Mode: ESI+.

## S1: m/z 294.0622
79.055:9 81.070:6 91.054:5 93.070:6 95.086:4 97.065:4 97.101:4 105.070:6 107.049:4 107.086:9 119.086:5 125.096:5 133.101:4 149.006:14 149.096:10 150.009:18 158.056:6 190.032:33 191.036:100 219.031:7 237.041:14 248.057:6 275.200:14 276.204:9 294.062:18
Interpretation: Small ions: 149.096 C10H13O+, 107.086 C8H11+, 105.070 C8H9+, 93.070 C7H9+, 81.070 C6H9+, 79.055 C6H7+. Formula candidates: C8H17NNaO7S+ 0.09. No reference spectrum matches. RT 733 s.

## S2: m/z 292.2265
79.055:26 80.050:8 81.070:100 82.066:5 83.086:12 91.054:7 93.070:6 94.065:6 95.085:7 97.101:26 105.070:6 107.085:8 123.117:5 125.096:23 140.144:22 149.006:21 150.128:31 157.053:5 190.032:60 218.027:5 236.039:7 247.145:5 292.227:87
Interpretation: Ion formula probably C18H30NO2+. RT 737 s.

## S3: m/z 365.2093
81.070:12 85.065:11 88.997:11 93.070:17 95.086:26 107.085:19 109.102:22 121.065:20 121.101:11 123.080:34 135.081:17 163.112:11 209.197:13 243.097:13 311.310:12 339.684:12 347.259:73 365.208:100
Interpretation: Ion formula probably C19H34KO4+. This ion alone may not settle the call. RT 747 s.

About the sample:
Sample origin: Solanum lycopersicum
Acquired on: Q Exactive
Material: Mesocarp
Method: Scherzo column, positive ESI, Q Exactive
Extract: methanol-water (1:1)
Title: Tomato Endophyte Positive Mode
Tags: Tomato, Endophyte
Accession: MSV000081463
